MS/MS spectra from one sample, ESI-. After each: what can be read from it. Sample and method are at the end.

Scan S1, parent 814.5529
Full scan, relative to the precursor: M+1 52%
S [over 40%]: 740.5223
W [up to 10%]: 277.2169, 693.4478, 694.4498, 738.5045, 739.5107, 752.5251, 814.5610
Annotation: Probably PC 34:4, C42H76NO8P, as [M+CH3COO]-. The selected precursor is its M+2 isotope peak. Confidence 0.74. Retention time: 2.4 min. CE 30.

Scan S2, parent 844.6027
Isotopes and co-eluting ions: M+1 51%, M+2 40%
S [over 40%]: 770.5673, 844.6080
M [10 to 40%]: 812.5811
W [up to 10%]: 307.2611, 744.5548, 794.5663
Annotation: Likely formula C44H84NO8P ([M+CH3COO]-, ion C46H87NO10P-). Confidence 0.88. Retention time: 2.4 min. CE 30.

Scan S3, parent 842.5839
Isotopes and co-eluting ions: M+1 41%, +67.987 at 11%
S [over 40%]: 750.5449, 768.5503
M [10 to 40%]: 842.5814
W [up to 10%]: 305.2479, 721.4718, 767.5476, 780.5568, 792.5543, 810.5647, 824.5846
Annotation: Likely formula C44H82NO8P ([M+CH3COO]-, ion C46H85NO10P-). Likely class: Glycerophospholipids. Confidence 0.85. Retention time: 2.3 min. CE 30.

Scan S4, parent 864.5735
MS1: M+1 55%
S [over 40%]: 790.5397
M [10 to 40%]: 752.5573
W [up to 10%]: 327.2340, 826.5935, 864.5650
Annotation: Probably PC 38:6, C46H80NO8P, as [M+CH3COO]-. Confidence 0.72. Retention time: 2.3 min. CE 30.

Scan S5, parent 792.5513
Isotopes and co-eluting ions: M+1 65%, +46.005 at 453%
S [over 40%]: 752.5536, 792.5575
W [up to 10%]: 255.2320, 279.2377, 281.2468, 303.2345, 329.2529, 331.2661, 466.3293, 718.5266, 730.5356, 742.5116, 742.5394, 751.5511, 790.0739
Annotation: Likely formula C45H80NO8P ([M-H]-, ion C45H79NO8P-). Confidence 0.79. Retention time: 2.3 min. CE 30.

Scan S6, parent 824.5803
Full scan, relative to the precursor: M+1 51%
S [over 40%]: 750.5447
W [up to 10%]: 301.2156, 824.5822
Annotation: Tentatively the lipid PC O-36:5 (C44H80NO7P, [M+CH3COO]-). Confidence 0.57. Retention time: 2.3 min. CE 30.

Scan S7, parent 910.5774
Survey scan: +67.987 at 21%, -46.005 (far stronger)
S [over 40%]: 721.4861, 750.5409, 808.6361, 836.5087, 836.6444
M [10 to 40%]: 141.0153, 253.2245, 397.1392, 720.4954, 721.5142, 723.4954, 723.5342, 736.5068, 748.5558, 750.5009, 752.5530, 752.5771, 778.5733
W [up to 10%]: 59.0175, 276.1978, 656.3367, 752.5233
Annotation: Best ion formula, uncertain: C49H85NO12P-. Another ion of the same compound would help confirm this. Confidence 0.88. Retention time: 2.3 min. CE 30.

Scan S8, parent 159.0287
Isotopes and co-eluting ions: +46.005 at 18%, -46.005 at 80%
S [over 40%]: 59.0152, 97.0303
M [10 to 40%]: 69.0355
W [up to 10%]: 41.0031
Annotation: Fragments: 97.0303 C5H5O2-, 69.0355 C4H5O-. Ion formula C6H7O5-; adduct and structure open. Confidence 1.00. Retention time: 2.3 min. CE 30.

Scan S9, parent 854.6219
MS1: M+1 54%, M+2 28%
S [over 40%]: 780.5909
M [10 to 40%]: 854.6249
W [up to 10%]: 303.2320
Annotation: Likely formula C46H86NO7P ([M+CH3COO]-, ion C48H89NO9P-). Confidence 0.84. Retention time: 2.3 min. CE 30.

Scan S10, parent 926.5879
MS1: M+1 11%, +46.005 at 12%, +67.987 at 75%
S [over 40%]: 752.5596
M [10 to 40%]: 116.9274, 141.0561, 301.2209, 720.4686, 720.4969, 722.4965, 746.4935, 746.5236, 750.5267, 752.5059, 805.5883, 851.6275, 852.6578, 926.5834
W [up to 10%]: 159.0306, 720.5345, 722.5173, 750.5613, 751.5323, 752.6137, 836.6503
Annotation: Best ion formula, uncertain: C53H85NO10P-. Confidence 0.53. Retention time: 2.3 min. CE 30.

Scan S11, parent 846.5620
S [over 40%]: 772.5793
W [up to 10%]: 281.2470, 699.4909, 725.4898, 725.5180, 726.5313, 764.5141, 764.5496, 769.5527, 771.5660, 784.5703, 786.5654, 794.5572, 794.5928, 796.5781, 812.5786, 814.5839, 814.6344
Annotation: Best ion formula, uncertain: C46H82NNaO9P-. Another ion of the same compound would help confirm this. Retention time: 2.3 min. CE 30.

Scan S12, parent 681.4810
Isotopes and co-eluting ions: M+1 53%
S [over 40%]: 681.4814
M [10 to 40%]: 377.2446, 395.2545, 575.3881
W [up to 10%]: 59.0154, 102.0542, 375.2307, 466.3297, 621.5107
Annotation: Tentatively the lipid PA O-36:4 (C39H71O7P, [M-H]-). Confidence 0.57. Retention time: 2.3 min. CE 30.

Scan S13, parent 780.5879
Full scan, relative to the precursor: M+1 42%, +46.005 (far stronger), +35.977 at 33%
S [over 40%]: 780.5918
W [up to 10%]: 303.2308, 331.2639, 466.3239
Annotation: Main product ions: 331.2639 C22H35O2-, 303.2308 C20H31O2-. Tentatively the lipid PE O-40:4 (C45H84NO7P, [M-H]-). Confidence 0.54. Retention time: 2.3 min. CE 30.

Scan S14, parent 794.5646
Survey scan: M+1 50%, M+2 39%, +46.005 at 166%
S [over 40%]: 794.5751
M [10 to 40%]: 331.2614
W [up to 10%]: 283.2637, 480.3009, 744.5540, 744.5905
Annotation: Ion formula C45H81NO8P-; adduct and structure open. A better scan would help confirm this. Retention time: 2.3 min. CE 30.

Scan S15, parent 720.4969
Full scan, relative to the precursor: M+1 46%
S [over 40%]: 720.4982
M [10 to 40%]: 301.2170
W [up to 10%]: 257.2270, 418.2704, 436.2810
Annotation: Main product ions: 436.2810 C21H43NO6P-, 301.2170 C20H29O2-, 257.2270 C19H29-. Tentatively the lipid PE O-36:6 (C41H72NO7P, [M-H]-). Confidence 0.52. Retention time: 2.3 min. CE 30.

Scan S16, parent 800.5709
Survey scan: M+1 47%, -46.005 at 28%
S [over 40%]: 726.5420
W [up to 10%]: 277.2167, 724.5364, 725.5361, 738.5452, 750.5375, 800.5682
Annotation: Best ion formula, uncertain: C44H81NO9P-. The selected precursor is its M+2 isotope peak. Confidence 0.88. Retention time: 2.3 min. CE 30.

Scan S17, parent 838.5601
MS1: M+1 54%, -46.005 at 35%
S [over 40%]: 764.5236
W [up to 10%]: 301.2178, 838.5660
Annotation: Best ion formula, uncertain: C44H82NNaO10P-. Another ion of the same compound would help confirm this. Confidence 0.87. Retention time: 2.3 min. CE 30.

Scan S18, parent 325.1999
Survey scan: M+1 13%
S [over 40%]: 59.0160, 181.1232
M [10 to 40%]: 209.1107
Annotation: Best ion formula, uncertain: C18H29O5-. Confidence 0.54. Retention time: 2.3 min. CE 30.

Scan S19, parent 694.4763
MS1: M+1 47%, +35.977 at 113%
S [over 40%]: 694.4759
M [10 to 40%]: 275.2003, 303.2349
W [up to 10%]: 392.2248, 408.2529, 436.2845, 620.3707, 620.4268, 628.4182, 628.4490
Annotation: Likely formula C39H70NO7P ([M-H]-, ion C39H69NO7P-). Confidence 0.82. Retention time: 2.3 min. CE 30.

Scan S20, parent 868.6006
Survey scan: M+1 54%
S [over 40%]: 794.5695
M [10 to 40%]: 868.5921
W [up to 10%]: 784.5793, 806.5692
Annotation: Best ion formula, uncertain: C48H87NO10P-. Confidence 0.82. Retention time: 2.3 min. CE 30.

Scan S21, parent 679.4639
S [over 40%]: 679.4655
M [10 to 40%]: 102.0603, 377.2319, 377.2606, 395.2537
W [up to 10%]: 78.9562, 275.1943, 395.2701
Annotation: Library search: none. Formula candidates: C39H68O7P- 0.26. Retention time: 2.3 min. CE 30.

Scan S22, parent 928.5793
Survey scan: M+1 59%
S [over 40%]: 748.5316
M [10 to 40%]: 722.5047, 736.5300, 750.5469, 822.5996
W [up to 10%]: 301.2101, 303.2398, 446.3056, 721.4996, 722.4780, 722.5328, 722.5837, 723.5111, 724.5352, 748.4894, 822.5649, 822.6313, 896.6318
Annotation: Best ion formula, uncertain: C50H88ClNO10P-. Another ion of the same compound would help confirm this. Confidence 0.86. Retention time: 2.3 min. CE 30.

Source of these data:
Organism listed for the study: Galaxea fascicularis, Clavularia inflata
Mass spectrometer: ABI Sciex 6600 TripleTOF
Sample: time: 72 h; material: whole coral holobiont; treatment: control (27 °C); method: HILIC, negative mode; chromatography: HILIC; ACQUITY UPLC BEH Amide (100 x 2.1mm,1.7um)
Data set: Lineage-Specific Thermal Tolerance Mechanisms in Stony and Soft Corals: Insights from Photophysiology and Metabolomics
Accession: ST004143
